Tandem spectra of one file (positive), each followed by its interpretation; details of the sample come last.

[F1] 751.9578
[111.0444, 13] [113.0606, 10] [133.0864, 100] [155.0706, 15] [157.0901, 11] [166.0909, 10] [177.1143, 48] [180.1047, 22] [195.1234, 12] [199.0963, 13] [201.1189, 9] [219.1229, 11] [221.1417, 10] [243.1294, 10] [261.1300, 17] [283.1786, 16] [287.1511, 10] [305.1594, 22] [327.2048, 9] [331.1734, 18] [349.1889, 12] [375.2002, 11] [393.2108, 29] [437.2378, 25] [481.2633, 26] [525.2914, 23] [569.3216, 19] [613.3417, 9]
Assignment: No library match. Formula: undetermined. Fragments with one fitting formula: 111.0444 C6H7O2+. It comes off at 5.2 min.

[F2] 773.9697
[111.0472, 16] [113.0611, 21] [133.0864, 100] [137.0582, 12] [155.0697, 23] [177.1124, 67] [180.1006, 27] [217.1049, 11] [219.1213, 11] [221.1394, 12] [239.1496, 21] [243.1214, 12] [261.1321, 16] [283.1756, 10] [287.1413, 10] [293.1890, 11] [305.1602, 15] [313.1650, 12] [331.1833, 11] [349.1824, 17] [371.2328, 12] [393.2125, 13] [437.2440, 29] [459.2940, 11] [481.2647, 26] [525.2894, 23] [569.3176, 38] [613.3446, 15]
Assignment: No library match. Formula: undetermined. Fragments with one fitting formula: 155.0697 C8H11O3+. It comes off at 5.2 min.

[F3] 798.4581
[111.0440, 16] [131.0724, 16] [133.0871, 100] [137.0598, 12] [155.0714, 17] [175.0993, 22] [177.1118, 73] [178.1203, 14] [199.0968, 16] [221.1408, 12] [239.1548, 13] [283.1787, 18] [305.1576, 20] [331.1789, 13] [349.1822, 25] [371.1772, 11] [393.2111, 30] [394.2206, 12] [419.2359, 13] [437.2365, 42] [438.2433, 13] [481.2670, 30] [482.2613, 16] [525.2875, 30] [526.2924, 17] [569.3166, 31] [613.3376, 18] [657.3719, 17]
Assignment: Best ion formula, uncertain: C41H68NO14+. Class: Steroids and steroid derivatives. It comes off at 5.2 min.
Assigned peaks: m/z 657.3719 C33H55NO12+• | m/z 613.3376 C28H53O14+ | m/z 525.2875 C24H45O12+ | m/z 481.2670 C25H39NO8+• | m/z 437.2365 C20H37O10+ | m/z 419.2359 C31H31O+ | m/z 394.2206 C21H32NO6+ | m/z 393.2111 C18H33O9+ | m/z 371.1772 C29H23+ | m/z 349.1822 C16H29O8+ | m/z 305.1576 C14H25O7+ | m/z 221.1408 C13H19NO2+• | m/z 199.0968 C13H13NO+• | m/z 178.1203 C11H16NO+ | m/z 177.1118 C8H17O4+ | m/z 155.0714 C11H9N+• | m/z 137.0598 C8H9O2+ | m/z 111.0440 C6H7O2+

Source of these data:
Species: Homo sapiens
MS platform: maXis
Study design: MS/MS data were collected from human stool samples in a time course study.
Material: stool
Method: maXis instrument, MS/MS
Dataset: Human Stool Study from Human Stool
MassIVE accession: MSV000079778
